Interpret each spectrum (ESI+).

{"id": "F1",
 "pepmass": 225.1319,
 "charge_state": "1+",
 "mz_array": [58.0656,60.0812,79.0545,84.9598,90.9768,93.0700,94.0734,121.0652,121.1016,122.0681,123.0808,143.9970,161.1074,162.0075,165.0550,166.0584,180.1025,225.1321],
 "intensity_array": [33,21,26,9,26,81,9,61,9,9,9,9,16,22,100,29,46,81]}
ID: Composition C12H18NO3+; not identified further. The selected precursor is its M+1 isotope peak. (p = 0.95). RT 176 s.

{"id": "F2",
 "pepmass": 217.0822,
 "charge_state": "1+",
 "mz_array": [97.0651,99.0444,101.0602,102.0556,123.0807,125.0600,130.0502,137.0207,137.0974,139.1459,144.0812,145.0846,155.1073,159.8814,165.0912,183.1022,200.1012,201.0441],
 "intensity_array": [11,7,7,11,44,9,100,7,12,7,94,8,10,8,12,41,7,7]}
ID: Composition C8H13N2O5+; not identified further. A better scan would help confirm this. Much of the strong signal is not assigned to this ion. RT 187 s.

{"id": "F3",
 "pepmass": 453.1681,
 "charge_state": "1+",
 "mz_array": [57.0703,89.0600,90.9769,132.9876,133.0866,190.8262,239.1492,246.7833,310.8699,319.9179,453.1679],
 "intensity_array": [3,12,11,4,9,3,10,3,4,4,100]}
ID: Tentative composition C24H30KO6+. (p = 0.51). RT 347 s.
Fragment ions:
  57.0703: C4H9+
  239.1492: C10H23O6+
  453.1679: precursor

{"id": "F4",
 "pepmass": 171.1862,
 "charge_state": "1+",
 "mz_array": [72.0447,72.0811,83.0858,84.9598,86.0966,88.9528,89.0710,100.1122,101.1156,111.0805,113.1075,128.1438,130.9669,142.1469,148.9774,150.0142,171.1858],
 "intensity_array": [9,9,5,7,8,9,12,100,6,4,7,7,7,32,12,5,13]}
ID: C10H23N2+; most likely C10H22N2 as [M+H]+. No structure assigned. (p = 0.87). RT 144 s.
Fragment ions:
  72.0811: C4H10N+ loss of C6H13N
  83.0858: C6H11+ loss of C4H12N2
  86.0966: C5H12N+ loss of C5H11N
  100.1122: C6H14N+ loss of C4H9N
  113.1075: C6H13N2+ loss of C4H10
  128.1438: C8H18N+ loss of C2H5N
  171.1858: precursor
Ranked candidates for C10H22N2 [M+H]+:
  N,N,N',N'-tetraethylethene-1,2-diamine, CCN(C=CN(CC)CC)CC: 15%
  none of these: 85%

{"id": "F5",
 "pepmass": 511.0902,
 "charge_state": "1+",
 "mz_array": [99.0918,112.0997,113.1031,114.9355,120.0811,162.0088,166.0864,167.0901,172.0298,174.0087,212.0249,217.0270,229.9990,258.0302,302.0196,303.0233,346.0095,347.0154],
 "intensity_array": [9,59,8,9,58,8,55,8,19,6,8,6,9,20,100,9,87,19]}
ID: Small ions: 120.0811 C8H10N+, 99.0918 C5H11N2+. Possible markers: 120.0811 (phenylalanine immonium). RT 89 s.

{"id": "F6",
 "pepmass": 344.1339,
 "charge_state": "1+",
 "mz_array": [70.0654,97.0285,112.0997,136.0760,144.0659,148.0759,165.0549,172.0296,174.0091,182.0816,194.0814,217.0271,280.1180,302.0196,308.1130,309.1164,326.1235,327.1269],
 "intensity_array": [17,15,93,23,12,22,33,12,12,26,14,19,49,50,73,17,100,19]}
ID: [M+H]+ of C15H21NO8; probably N-Fructosyl tyrosine, O=C(O)C(Cc1ccc(O)cc1)NCC1(O)OC(CO)C(O)C1O or a near isomer. Class: Carboxylic acids and derivatives. (p = 0.80). RT 58 s.
Fragment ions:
  70.0654: C4H8N+
  97.0285: C5H5O2+
  136.0760: C8H10NO+
  144.0659: C6H10NO3+
  148.0759: C9H10NO+
  165.0549: C9H9O3+
  182.0816: C9H12NO3+
  194.0814: C10H12NO3+
  280.1180: C14H18NO5+ loss of CH2O2 + H2O
  308.1130: C15H18NO6+ loss of 2 H2O
  326.1235: C15H20NO7+ loss of H2O
Ranked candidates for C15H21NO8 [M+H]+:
  N-Fructosyl tyrosine, O=C(O)C(Cc1ccc(O)cc1)NCC1(O)OC(CO)C(O)C1O: 26%
  N-(1-deoxy-fructopyranos-1-yl)-tyrosine betaine, O=C(O)C(Cc1ccc(O)cc1)NCC1(O)OCC(O)C(O)C1O: 10%
  none of these: 64%

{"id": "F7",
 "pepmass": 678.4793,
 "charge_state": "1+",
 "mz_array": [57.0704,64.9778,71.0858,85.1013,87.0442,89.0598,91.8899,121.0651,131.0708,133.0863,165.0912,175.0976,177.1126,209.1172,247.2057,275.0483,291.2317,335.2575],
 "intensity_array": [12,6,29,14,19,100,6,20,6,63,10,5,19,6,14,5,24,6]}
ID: [M+NH4]+ of C35H64O11; a weak lead is CC(C)CCCCCCc1ccc(OCCOCCOCCOCCOCCOCCOCCOCCOCCOCCO)cc1 or something close to it. Class: Phenol ethers. (p = 0.52). RT 406 s.
Fragment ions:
  57.0704: C4H9+
  71.0858: C5H11+
  85.1013: C6H13+
  87.0442: C4H7O2+
  89.0598: C4H9O2+
  121.0651: C8H9O+
  131.0708: C6H11O3+
  133.0863: C6H13O3+
  165.0912: C10H13O2+
  175.0976: C8H15O4+
  177.1126: C8H17O4+
  209.1172: C12H17O3+
  247.2057: C17H27O+
  291.2317: C19H31O2+
  335.2575: C21H35O3+
Ranked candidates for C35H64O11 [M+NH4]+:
  CCCCCCCCCc1ccc(OCCOCCOCCOCCOCCOCCOCCOCCOCCOCCO)cc1: 29%
  CCCCCCC(C)(C)c1ccc(OCCOCCOCCOCCOCCOCCOCCOCCOCCOCCO)cc1: 14%
  CC(C)C(C)CC(C)(C)c1ccc(OCCOCCOCCOCCOCCOCCOCCOCCOCCOCCO)cc1: 6%
  CC(C)CCCCCCc1ccc(OCCOCCOCCOCCOCCOCCOCCOCCOCCOCCO)cc1: 3%
  none of these: 48%

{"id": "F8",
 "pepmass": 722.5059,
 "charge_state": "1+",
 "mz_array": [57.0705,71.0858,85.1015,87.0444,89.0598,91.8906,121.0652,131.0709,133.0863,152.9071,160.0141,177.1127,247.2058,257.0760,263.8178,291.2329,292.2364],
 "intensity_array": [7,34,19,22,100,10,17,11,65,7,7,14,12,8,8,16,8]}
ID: [M+NH4]+ of C37H68O12; a weak lead is CCCCCCCCCc1ccc(OCCOCCOCCOCCOCCOCCOCCOCCOCCOCCOCCO)cc1 or something close to it. (p = 0.52). RT 404 s.
Fragment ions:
  57.0705: C4H9+
  71.0858: C5H11+
  85.1015: C6H13+
  87.0444: C4H7O2+
  89.0598: C4H9O2+
  121.0652: C8H9O+
  131.0709: C6H11O3+
  133.0863: C6H13O3+
  177.1127: C8H17O4+
  247.2058: C17H27O+
  291.2329: C19H31O2+
Ranked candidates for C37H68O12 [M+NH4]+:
  CCCCCCCCCc1ccc(OCCOCCOCCOCCOCCOCCOCCOCCOCCOCCOCCO)cc1: 37%
  CCCCCCC(C)(C)c1ccc(OCCOCCOCCOCCOCCOCCOCCOCCOCCOCCOCCO)cc1: 11%
  CCC(C)CCC(CC)c1ccc(OCCOCCOCCOCCOCCOCCOCCOCCOCCOCCOCCO)cc1: 6%
  none of these: 46%

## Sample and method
Organism: Rattus norvegicus
Instrument: Q Exactive
Sex: male
Data set: Nicotine Feeding Response Metabolomics
Repository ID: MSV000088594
